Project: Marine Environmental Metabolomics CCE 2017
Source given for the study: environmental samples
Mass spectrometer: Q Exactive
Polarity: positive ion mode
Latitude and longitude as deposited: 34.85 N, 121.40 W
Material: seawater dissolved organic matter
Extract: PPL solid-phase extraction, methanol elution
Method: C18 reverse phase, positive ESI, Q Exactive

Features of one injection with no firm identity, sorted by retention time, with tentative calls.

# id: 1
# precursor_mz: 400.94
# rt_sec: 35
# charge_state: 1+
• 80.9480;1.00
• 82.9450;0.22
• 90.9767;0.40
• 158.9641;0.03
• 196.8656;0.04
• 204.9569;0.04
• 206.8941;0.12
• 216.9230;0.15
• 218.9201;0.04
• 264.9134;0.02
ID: Reads as inorganic or metal-containing ion. Estimated probability 0.80.

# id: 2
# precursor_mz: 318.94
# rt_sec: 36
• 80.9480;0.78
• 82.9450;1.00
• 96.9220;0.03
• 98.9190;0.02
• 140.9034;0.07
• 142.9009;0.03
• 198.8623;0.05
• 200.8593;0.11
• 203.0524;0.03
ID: Reads as inorganic or metal-containing ion. Estimated probability 0.80.

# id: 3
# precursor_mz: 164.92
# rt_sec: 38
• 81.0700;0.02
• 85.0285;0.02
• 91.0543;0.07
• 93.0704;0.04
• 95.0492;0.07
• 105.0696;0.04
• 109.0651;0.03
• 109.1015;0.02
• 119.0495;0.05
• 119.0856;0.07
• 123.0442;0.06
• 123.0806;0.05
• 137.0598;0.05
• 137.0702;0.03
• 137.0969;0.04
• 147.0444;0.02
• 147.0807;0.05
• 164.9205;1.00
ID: No confident formula. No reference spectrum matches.

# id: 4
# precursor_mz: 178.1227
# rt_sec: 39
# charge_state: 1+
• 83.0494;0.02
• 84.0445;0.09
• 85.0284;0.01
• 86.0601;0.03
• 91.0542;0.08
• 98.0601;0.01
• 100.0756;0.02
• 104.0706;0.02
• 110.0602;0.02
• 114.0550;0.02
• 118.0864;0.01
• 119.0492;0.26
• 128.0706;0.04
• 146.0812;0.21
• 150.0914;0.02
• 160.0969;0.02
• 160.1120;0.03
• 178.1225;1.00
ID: Fragments with one fitting formula: 160.1120 C11H14N+, 150.0914 C9H12NO+, 110.0602 C6H8NO+, 98.0601 C5H8NO+, 91.0542 C7H7+, 86.0601 C4H8NO+, 84.0445 C4H6NO+, 83.0494 C5H7O+. Possible markers: 91.0542 (benzyl or tropylium), 84.0445 (glutamate or glutamine fragment). No confident formula. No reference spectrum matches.

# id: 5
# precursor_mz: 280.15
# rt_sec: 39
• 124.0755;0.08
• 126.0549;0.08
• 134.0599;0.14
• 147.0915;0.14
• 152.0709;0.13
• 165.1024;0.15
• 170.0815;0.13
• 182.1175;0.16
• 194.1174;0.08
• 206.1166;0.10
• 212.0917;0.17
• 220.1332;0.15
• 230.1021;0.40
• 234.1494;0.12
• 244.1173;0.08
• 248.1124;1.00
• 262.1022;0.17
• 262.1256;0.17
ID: No confident formula. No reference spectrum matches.

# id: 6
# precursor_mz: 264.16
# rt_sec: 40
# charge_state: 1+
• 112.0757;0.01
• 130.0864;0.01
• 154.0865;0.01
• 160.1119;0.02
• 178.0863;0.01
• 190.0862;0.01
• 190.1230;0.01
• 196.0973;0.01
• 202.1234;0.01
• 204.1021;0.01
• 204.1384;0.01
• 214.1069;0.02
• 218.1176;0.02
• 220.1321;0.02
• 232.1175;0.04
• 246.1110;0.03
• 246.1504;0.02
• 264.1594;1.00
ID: Fragments with one fitting formula: 160.1119 C11H14N+, 154.0865 C8H12NO2+, 130.0864 C6H12NO2+, 112.0757 C6H10NO+. No confident formula. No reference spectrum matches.

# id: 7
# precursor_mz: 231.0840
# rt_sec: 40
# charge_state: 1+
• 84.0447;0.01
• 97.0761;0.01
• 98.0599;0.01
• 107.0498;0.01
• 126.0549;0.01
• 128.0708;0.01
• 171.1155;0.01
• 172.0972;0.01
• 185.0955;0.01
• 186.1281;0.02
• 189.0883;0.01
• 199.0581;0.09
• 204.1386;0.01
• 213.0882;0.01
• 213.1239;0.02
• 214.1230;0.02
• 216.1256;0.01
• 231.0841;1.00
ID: Fragments with one fitting formula: 128.0708 C6H10NO2+, 107.0498 C7H7O+, 97.0761 C5H9N2+, 84.0447 C4H6NO+. No confident formula. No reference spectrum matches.

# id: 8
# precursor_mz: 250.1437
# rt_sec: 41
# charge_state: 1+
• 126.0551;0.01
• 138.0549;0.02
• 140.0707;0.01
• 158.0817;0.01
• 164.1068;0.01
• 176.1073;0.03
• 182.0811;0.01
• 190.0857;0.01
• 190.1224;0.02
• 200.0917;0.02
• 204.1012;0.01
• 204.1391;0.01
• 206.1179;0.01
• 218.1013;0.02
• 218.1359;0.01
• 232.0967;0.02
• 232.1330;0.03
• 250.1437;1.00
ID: Fragments with one fitting formula: 158.0817 C7H12NO3+, 140.0707 C7H10NO2+, 126.0551 C6H8NO2+. No confident formula. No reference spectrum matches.

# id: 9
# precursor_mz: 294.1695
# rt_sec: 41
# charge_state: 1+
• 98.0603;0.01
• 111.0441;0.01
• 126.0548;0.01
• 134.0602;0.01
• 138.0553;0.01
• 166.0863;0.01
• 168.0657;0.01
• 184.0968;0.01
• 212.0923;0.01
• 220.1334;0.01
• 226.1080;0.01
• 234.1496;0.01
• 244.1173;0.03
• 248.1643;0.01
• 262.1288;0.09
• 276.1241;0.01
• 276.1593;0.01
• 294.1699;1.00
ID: Fragments with one fitting formula: 168.0657 C8H10NO3+, 138.0553 C7H8NO2+, 111.0441 C6H7O2+, 98.0603 C5H8NO+. No confident formula. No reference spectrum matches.

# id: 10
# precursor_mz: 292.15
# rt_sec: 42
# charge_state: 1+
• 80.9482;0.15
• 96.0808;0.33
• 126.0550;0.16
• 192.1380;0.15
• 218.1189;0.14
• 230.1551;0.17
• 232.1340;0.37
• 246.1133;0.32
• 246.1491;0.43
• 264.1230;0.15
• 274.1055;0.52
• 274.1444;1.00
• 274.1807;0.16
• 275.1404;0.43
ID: Fragments with one fitting formula: 126.0550 C6H8NO2+, 96.0808 C6H10N+. No confident formula. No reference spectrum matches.

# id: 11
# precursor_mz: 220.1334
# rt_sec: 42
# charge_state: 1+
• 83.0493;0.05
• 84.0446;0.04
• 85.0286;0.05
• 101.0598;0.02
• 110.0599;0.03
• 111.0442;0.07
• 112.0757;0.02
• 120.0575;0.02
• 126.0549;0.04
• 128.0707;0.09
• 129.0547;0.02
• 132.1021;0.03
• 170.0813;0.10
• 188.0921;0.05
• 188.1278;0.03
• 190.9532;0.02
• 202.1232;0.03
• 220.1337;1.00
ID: Fragments with one fitting formula: 128.0707 C6H10NO2+, 112.0757 C6H10NO+, 111.0442 C6H7O2+, 101.0598 C5H9O2+, 85.0286 C4H5O2+, 84.0446 C4H6NO+, 83.0493 C5H7O+. Possible markers: 84.0446 (glutamate or glutamine fragment). No confident formula. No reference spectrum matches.

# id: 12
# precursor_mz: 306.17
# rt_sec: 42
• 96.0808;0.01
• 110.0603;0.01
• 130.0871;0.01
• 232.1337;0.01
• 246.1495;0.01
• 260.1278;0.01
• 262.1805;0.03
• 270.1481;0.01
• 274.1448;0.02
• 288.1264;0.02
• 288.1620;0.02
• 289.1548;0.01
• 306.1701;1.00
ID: Fragments with one fitting formula: 130.0871 C6H12NO2+, 110.0603 C6H8NO+, 96.0808 C6H10N+. No confident formula. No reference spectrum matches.

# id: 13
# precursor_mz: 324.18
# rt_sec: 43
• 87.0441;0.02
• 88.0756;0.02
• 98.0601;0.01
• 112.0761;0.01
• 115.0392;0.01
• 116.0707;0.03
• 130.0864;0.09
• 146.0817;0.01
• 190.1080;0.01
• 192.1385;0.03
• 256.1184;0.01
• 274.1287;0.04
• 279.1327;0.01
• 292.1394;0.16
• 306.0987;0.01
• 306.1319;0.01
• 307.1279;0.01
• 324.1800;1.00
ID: Fragments with one fitting formula: 130.0864 C6H12NO2+, 116.0707 C5H10NO2+, 112.0761 C6H10NO+, 98.0601 C5H8NO+, 88.0756 C4H10NO+, 87.0441 C4H7O2+. No confident formula. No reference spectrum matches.

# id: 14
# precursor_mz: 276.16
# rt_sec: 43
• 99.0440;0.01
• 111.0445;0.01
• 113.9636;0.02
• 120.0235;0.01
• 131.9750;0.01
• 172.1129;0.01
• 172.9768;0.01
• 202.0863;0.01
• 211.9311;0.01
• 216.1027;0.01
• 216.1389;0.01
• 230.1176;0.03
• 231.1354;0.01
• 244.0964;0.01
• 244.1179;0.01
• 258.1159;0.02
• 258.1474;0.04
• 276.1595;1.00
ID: Fragments with one fitting formula: 172.1129 C12H14N+, 111.0445 C6H7O2+. No confident formula. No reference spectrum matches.

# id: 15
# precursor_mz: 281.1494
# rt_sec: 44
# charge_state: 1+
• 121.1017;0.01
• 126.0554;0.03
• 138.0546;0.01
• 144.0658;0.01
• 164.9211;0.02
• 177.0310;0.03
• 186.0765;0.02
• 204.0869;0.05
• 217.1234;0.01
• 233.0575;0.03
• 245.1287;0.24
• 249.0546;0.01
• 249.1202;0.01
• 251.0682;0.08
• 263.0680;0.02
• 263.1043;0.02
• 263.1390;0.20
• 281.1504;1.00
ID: Fragments with one fitting formula: 126.0554 C6H8NO2+. No confident formula. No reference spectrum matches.
